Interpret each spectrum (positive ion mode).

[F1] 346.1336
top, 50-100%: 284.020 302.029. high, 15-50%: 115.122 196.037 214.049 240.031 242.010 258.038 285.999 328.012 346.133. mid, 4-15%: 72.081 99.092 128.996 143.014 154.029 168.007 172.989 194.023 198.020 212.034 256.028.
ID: Likely metal adduct ion. Retention 30 s.

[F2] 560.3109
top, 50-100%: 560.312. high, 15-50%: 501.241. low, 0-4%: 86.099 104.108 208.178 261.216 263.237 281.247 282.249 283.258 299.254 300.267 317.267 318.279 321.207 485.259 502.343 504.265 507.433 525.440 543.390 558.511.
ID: Tentatively the lipid LPC 18:1 (C26H52NO7P, [M+K]+). A better scan would help confirm this. Retention 117 s.
Annotated peaks: m/z 560.312 precursor; m/z 501.241 C23H43KO7P+ loss of C3H9N; m/z 318.279 C21H36NO+; m/z 281.247 C18H33O2+; m/z 263.237 C18H31O+; m/z 104.108 C5H14NO+

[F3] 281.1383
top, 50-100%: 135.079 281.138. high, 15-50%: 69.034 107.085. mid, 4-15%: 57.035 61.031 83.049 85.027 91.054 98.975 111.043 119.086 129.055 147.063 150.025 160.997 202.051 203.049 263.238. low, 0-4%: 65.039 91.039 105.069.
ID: Best ion formula, uncertain: C15H21O5+. A better scan would help confirm this. Retention 48 s.

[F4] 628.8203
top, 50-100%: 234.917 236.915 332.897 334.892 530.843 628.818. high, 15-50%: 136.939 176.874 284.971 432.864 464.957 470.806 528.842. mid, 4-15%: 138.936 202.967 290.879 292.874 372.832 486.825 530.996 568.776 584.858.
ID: Likely inorganic or metal-containing ion. Retention 28 s.

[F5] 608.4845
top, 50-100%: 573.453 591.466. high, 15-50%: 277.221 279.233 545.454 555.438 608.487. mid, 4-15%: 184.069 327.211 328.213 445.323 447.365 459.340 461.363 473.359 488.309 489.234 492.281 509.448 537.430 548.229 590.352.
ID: Ion C36H66NO6+, likely [M+NH4]+ of C36H62O6; structure open. Retention 118 s.
Annotated peaks: m/z 608.487 precursor; m/z 591.466 C36H63O6+ loss of NH3; m/z 573.453 C36H61O5+ loss of H2O + NH3; m/z 555.438 C36H59O4+ loss of 2 H2O + NH3; m/z 537.430 C36H57O3+ loss of H9NO3; m/z 461.363 C29H49O4+; m/z 328.213 C17H30NO5+; m/z 327.211 C25H27+; m/z 279.233 C18H31O2+

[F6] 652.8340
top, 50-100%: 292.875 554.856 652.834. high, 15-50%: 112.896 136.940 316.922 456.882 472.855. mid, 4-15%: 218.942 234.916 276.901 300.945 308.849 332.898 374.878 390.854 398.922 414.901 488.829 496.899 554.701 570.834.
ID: Likely inorganic or metal-containing ion. Retention 26 s.

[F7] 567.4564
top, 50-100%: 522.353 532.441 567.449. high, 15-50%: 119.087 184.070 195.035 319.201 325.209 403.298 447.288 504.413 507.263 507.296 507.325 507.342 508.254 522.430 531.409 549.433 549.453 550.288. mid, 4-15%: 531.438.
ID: Neutral losses: 2 H2O to 531.438. Low-mass fragments fit 119.087 C9H11+. Retention 117 s.

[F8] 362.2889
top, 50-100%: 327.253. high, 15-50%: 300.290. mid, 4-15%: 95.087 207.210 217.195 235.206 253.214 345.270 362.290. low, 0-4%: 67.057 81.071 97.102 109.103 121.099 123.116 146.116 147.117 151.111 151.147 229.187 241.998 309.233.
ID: Tentatively the lipid MG 16:1;O (C19H36O5, [M+NH4]+). Retention 65 s.
Annotated peaks: m/z 362.290 precursor; m/z 327.253 C19H35O4+ loss of H2O + NH3; m/z 300.290 C18H38NO2+ loss of CH2O3; m/z 235.206 C16H27O+; m/z 217.195 C16H25+; m/z 95.087 C7H11+

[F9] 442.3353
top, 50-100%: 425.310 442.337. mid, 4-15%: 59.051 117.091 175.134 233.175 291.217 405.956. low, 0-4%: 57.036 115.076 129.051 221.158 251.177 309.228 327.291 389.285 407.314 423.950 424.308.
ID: Likely PPG (7), CC(O)COC(C)COC(C)COC(C)COC(C)COC(C)COC(C)CO or a close isomer (C21H44O8, [M+NH4]+). Retention 33 s.
Annotated peaks: m/z 442.337 precursor; m/z 425.310 C21H45O8+ loss of NH3; m/z 233.175 C12H25O4+; m/z 175.134 C9H19O3+; m/z 117.091 C6H13O2+
Chance of each structure for C21H44O8 [M+NH4]+: PPG (7), CC(O)COC(C)COC(C)COC(C)COC(C)COC(C)COC(C)CO: 0.41; CC(O)COCC(C)OCC(C)OCC(C)OCC(C)OCC(C)OCC(C)O: 0.07; OCCCOCCCOCCCOCCCOCCCOCCCOCCCO: 0.06; other: 0.46

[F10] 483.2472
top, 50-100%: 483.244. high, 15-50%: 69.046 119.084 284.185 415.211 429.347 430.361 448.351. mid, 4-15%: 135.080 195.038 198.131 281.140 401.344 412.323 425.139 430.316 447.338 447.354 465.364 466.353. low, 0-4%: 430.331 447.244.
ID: Low-mass fragments fit 69.046 C3H5N2+. Retention 40 s.

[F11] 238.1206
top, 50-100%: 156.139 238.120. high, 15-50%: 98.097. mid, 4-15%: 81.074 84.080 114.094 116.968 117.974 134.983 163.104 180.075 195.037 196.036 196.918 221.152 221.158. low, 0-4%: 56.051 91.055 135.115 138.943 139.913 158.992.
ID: Low-mass fragments fit 98.097 C6H12N+, 84.080 C5H10N+. Retention 30 s.

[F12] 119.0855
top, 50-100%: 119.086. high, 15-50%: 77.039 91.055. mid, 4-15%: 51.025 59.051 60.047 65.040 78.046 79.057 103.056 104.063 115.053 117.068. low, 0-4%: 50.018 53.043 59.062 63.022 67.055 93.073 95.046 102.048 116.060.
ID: Best ion formula, uncertain: C9H11+. The call may need more than this one scan. Retention 45 s.
Annotated peaks: m/z 119.086 precursor; m/z 103.056 C8H7+ loss of CH4; m/z 91.055 C7H7+ loss of C2H4; m/z 77.039 C6H5+ loss of C3H6

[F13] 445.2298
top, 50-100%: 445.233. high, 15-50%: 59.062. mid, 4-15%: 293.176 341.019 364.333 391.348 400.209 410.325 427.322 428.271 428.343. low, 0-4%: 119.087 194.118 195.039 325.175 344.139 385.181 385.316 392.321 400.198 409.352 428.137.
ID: Neutral losses: CH3NO to 400.209. Low-mass fragments fit 119.087 C9H11+. Retention 61 s.

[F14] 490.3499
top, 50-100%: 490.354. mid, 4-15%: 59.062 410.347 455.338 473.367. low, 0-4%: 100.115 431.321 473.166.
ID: Best ion formula, uncertain: C24H53KNO6+. This ion alone may not settle the call. Retention 124 s.

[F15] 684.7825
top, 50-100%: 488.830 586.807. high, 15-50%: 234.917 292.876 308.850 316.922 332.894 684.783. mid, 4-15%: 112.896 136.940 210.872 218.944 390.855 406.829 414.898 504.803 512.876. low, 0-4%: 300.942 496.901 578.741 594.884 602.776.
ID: Likely inorganic or metal-containing ion. Retention 26 s.

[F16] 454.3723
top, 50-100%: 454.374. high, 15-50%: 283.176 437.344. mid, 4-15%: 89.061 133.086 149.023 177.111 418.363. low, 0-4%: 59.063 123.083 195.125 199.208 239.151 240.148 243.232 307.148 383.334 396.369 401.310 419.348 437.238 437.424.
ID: Best ion formula, uncertain: C23H52NO7+. A better scan would help confirm this. Retention 89 s.
Annotated peaks: m/z 454.374 precursor; m/z 283.176 C12H27O7+; m/z 239.151 C10H23O6+; m/z 133.086 C6H13O3+; m/z 89.061 C4H9O2+
Chance of each structure for C23H48O7 [M+NH4]+: CCCCCCCCCCCOCCOCCOCCOCCOCCOCCO: 0.23; other: 0.77

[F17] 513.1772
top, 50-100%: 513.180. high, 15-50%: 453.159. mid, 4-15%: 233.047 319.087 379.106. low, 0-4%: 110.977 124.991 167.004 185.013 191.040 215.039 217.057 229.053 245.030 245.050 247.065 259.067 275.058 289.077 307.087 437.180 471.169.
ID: Neutral losses: C2H4O2 to 453.159. Ranked ion formulas (unconfirmed): C24H33O10S+, score 0.12. Retention 52 s.

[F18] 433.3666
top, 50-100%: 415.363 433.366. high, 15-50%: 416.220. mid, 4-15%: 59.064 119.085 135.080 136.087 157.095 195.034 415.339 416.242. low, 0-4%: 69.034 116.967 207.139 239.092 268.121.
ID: Best ion formula, uncertain: C28H49O3+. This ion alone may not settle the call. Retention 96 s.

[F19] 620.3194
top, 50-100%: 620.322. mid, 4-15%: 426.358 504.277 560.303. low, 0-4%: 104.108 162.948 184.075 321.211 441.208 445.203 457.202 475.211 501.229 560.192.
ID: Neutral losses: C2H4O2 to 560.303. Low-mass fragments fit 104.108 C5H14NO+. Ranked ion formulas (unconfirmed): C29H51NO11P+, score 0.21. Retention 116 s.

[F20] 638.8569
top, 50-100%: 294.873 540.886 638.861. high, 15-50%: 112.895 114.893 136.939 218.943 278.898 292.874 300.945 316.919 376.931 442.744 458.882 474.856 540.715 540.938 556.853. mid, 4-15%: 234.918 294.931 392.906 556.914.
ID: Likely inorganic or metal-containing ion. Retention 25 s.

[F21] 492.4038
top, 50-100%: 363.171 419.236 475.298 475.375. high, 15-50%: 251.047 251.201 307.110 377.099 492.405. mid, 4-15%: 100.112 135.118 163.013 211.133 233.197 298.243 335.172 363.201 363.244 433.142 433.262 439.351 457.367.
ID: Best ion formula, uncertain: C30H54NO4+. The call may need more than this one scan. Retention 125 s.

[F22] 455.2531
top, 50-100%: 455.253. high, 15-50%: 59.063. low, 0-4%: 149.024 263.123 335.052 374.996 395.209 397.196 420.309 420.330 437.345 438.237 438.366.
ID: Ion formula C26H35N2O5+; adduct and structure open. This ion alone may not settle the call. Retention 63 s.

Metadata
Species: Homo sapiens
Study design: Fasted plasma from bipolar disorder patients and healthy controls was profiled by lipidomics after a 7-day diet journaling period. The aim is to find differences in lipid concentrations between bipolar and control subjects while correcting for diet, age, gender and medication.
Method: positive mode QTOF
Material: fasted plasma
Clinical group: bipolar disorder
Dataset: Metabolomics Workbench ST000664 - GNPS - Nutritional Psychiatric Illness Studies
